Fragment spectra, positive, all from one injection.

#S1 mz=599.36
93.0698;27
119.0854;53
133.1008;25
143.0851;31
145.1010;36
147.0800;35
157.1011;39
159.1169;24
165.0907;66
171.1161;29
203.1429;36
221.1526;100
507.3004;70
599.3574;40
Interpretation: Small ions: 171.1161 C13H15+, 159.1169 C12H15+, 157.1011 C12H13+, 143.0851 C11H11+, 119.0854 C9H11+, 93.0698 C7H9+. tR 10.6 min.

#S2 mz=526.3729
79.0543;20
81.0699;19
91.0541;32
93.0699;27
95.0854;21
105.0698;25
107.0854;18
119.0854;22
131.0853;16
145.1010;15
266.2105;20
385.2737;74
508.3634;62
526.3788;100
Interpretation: Small ions: 131.0853 C10H11+, 119.0854 C9H11+, 107.0854 C8H11+, 105.0698 C8H9+, 95.0854 C7H11+, 93.0699 C7H9+, 91.0541 C7H7+, 81.0699 C6H9+, 79.0543 C6H7+. Commonly read as 91.0541 (benzyl or tropylium), though other structures fit. tR 9.9 min.

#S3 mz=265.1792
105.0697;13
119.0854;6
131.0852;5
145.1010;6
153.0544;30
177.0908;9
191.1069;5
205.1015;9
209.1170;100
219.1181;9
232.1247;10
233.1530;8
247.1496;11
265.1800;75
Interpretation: Small ions: 153.0544 C8H9O3+, 119.0854 C9H11+, 105.0697 C8H9+. tR 10.6 min.

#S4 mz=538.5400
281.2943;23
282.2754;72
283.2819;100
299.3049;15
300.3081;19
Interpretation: Ion formula probably C34H69N2O2+. The selected precursor is its M+1 isotope peak. tR 13.0 min.

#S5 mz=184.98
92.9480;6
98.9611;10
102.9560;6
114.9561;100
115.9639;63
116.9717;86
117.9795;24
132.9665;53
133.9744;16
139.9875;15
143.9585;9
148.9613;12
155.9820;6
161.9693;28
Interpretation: Likely inorganic or metal-containing ion. tR 12.9 min.

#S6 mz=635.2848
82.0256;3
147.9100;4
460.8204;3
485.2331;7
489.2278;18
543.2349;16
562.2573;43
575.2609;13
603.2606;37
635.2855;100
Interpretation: Not annotated. tR 12.0 min.

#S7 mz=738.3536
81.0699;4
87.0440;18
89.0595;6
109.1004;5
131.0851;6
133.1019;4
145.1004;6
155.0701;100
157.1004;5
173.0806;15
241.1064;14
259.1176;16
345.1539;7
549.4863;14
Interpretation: Small ions: 155.0701 C8H11O3+, 131.0851 C10H11+, 109.1004 C8H13+, 89.0595 C4H9O2+, 87.0440 C4H7O2+. tR 9.9 min.

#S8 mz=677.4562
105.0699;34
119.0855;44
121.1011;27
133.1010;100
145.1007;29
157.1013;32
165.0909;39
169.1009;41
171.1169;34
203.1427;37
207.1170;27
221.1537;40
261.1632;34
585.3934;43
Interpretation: Small ions: 171.1169 C13H15+, 169.1009 C13H13+, 157.1013 C12H13+, 121.1011 C9H13+, 119.0855 C9H11+, 105.0699 C8H9+. tR 10.6 min.

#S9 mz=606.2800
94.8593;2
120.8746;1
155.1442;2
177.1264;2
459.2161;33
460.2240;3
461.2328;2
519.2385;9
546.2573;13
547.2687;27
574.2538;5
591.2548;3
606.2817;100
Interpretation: Unassigned. tR 11.7 min.

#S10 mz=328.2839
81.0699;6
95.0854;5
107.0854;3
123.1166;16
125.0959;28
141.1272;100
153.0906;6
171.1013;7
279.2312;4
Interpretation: Small ions: 171.1013 C9H15O3+, 141.1272 C9H17O+, 125.0959 C8H13O+, 123.1166 C9H15+, 81.0699 C6H9+. tR 10.2 min.
